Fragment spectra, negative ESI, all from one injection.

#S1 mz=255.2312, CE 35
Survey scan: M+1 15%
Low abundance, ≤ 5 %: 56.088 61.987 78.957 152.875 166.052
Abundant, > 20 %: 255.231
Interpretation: Best ion formula, uncertain: C16H31O2-. RT = 4.6 min

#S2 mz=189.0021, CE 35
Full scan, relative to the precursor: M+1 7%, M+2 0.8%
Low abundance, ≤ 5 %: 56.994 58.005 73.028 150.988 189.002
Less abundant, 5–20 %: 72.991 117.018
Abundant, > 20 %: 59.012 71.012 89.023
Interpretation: Best ion formula, uncertain: C6H5O7-. A better scan would help confirm this. Much of the strong signal is not assigned to this ion. RT = 3.6 min

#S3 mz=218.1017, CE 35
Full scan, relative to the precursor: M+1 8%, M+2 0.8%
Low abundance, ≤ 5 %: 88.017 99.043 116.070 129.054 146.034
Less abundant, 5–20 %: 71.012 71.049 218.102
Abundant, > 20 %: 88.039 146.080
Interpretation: [M-H]- of C9H17NO5: pantothenic acid, CC(C)(CO)C(O)C(=O)NCCC(=O)O. RT = 3.8 min

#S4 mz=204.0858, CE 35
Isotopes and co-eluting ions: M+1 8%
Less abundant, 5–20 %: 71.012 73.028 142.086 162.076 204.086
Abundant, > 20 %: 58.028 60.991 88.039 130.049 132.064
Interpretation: Best ion formula, uncertain: C8H14NO5-. The call may need more than this one scan. Much of the strong signal is not assigned to this ion. RT = 4.5 min

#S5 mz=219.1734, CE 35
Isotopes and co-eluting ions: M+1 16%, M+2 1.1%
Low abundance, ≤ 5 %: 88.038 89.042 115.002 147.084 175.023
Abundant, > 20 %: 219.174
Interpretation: The ion is C15H23O-. A better scan would help confirm this. RT = 4.1 min

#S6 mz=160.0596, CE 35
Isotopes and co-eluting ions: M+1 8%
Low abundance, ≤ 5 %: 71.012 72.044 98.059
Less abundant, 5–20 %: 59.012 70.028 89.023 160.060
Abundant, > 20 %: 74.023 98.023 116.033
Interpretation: Likely N-acetyl-threonine, CC(=O)NC(C(=O)O)C(C)O (C6H11NO4, [M-H]-). Much of the strong signal is not assigned to this ion. RT = 3.8 min

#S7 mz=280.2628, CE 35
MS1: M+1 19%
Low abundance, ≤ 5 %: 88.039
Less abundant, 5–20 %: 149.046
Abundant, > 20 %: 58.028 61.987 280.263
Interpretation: Best ion formula, uncertain: C18H34NO-. A better scan would help confirm this. Much of the strong signal is not assigned to this ion. RT = 3.5 min

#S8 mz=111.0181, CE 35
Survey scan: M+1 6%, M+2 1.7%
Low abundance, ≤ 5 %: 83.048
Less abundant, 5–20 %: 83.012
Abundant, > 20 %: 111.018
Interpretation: Likely inorganic or metal-containing ion. A better scan would help confirm this. (p = 0.78). RT = 4.0 min

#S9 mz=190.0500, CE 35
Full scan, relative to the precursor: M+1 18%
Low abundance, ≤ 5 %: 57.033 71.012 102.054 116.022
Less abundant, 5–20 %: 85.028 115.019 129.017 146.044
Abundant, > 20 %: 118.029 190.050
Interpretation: Likely formula C10H9NO3 ([M-H]-, ion C10H8NO3-). (p = 0.72). RT = 4.1 min.
Assigned peaks: 118.029 = C7H4NO- | 190.050 = C10H8NO3- (precursor)

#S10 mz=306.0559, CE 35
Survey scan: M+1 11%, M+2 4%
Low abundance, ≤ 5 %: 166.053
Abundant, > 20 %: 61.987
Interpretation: Likely inorganic or metal-containing ion. A better scan would help confirm this. (p = 0.78). RT = 4.5 min

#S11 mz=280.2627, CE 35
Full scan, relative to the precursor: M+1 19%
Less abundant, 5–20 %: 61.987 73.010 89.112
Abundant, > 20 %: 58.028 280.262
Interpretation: Best ion formula, uncertain: C18H34NO-. RT = 4.2 min

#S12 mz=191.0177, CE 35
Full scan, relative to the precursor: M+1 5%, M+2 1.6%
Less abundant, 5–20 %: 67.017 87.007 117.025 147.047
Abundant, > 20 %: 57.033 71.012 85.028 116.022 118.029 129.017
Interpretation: The ion is C6H7O7-. Much of the strong signal is not assigned to this ion. RT = 4.0 min

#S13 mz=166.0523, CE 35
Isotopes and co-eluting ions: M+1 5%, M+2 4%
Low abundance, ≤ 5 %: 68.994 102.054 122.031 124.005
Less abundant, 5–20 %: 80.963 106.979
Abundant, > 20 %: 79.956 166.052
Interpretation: Likely inorganic or metal-containing ion. A better scan would help confirm this. (p = 0.78). RT = 4.3 min

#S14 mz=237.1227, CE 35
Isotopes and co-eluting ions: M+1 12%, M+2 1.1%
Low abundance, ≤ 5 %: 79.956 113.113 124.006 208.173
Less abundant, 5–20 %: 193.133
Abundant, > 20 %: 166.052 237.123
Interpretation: Best ion formula, uncertain: C12H17N2O3-. A better scan would help confirm this. RT = 3.7 min

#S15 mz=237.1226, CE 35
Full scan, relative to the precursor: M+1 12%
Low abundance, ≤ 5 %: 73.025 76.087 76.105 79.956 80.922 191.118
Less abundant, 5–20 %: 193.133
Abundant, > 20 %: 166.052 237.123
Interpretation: Best ion formula, uncertain: C12H17N2O3-. A better scan would help confirm this. RT = 4.2 min

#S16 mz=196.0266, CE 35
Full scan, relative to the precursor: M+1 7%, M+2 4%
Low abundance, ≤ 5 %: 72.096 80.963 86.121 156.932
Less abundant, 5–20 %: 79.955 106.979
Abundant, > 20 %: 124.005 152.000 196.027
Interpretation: Likely formula C5H11NO5S ([M-H]-, ion C5H10NO5S-). RT = 3.9 min

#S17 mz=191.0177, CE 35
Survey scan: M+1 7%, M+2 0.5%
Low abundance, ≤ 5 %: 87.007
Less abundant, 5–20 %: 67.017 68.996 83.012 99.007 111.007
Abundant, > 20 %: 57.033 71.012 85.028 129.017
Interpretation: The ion is C6H7O7-. Much of the strong signal is not assigned to this ion. RT = 4.5 min

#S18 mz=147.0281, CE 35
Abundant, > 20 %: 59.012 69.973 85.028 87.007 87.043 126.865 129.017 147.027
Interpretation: Precursor loses H2O to 129.017, C2H4O2 to 87.007. The spectrum may be mixed. RT = 3.7 min

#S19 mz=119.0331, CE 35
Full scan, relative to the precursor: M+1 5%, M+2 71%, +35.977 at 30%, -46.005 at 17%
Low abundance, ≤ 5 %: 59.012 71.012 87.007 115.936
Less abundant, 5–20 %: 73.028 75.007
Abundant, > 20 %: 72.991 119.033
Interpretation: Precursor loses CH2O2 to 73.028, C2H6O to 72.991. RT = 4.6 min

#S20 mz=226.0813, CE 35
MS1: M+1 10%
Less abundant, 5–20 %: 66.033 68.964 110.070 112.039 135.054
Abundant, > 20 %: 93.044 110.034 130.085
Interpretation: Likely Deoxycytidine, N=c1ccn(C2CC(O)C(CO)O2)c(O)n1 (C9H13N3O4, [M-H]-). Class: Pyrimidine nucleosides. (p = 0.80). RT = 4.4 min.
Possible structures for C9H13N3O4 [M-H]- (probability): 0.80 Deoxycytidine, N=c1ccn(C2CC(O)C(CO)O2)c(O)n1 | 0.20 other

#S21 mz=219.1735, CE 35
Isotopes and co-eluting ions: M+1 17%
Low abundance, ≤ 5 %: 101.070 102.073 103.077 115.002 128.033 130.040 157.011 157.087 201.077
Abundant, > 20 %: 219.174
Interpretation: Best ion formula, uncertain: C15H23O-. A better scan would help confirm this. RT = 4.6 min

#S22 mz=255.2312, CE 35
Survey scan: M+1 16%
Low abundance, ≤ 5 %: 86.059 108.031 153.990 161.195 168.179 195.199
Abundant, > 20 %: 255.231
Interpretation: Best ion formula, uncertain: C16H31O2-. RT = 3.7 min

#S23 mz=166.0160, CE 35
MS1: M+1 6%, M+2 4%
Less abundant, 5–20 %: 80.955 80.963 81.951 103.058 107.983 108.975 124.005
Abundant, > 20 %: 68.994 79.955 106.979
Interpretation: Likely inorganic or metal-containing ion. (p = 0.80). RT = 3.6 min

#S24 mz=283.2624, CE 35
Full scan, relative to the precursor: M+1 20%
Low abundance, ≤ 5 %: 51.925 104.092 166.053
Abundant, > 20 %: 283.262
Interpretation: Best ion formula, uncertain: C18H35O2-. RT = 3.6 min

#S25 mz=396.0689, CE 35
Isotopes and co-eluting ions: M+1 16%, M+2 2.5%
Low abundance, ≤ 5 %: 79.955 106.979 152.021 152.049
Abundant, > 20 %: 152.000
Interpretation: Candidate ion formulas, none certain: C18H13F3NO6- 0.45. RT = 4.4 min

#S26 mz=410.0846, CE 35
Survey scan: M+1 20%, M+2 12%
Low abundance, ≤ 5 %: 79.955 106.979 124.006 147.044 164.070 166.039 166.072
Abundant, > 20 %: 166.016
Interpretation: Candidate ion formulas, none certain: C19H15F3NO6- 0.18. RT = 4.1 min

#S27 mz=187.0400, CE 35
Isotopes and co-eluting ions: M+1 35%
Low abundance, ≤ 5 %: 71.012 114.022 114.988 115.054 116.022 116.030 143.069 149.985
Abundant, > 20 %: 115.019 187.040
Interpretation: Unassigned. RT = 4.1 min

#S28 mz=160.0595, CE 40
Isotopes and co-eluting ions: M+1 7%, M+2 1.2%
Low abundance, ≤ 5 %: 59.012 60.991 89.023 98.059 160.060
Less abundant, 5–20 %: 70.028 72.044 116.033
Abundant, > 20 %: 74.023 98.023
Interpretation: Likely N-acetyl-threonine, CC(=O)NC(C(=O)O)C(C)O (C6H11NO4, [M-H]-). Much of the strong signal is not assigned to this ion. RT = 4.2 min

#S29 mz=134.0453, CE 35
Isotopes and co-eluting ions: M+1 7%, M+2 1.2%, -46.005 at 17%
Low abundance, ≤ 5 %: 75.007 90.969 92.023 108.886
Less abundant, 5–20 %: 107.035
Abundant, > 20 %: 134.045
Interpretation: Candidate ion formulas, none certain: C4H8NO4- 0.23. Precursor loses HCN to 107.035. RT = 3.9 min

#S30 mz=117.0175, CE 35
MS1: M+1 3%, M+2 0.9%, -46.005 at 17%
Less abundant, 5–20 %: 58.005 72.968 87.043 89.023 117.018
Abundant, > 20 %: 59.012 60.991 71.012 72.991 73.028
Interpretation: Precursor loses CO2 to 73.028, CH2O2 to 71.012. RT = 3.8 min

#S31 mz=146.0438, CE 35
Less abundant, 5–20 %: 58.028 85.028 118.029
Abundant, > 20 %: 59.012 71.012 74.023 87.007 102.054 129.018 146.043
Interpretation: Precursor loses NH3 to 129.018, CO2 to 102.054, C2H5NO2 to 71.012. Fragments with one fitting formula: 58.028 C2H4NO-. RT = 4.1 min

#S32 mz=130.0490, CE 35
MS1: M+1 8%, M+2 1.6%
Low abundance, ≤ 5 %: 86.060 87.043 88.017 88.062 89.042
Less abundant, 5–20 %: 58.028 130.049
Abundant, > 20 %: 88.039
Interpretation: The ion is C5H8NO3-. A better scan would help confirm this. Much of the strong signal is not assigned to this ion. RT = 3.8 min

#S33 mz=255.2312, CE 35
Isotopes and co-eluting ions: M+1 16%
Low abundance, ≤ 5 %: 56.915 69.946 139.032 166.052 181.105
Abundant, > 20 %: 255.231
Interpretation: Best ion formula, uncertain: C16H31O2-. RT = 4.1 min

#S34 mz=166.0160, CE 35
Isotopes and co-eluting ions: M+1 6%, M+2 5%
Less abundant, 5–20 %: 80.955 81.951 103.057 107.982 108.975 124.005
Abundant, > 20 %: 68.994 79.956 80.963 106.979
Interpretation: Likely inorganic or metal-containing ion. (p = 0.80). RT = 4.0 min

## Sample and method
Species: Mus musculus
Acquired on: Thermo Q Exactive Orbitrap
Preparation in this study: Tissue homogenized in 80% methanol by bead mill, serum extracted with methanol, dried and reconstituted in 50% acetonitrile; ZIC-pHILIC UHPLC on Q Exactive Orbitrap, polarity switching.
Material: fetal brain
Health: diabetic pregnancy (hyperglycemic)
Treatment: 13C-glucose infusion of dam for 3 hours
Time: embryonic day 18
Genotype: Akita diabetic dam
Dataset: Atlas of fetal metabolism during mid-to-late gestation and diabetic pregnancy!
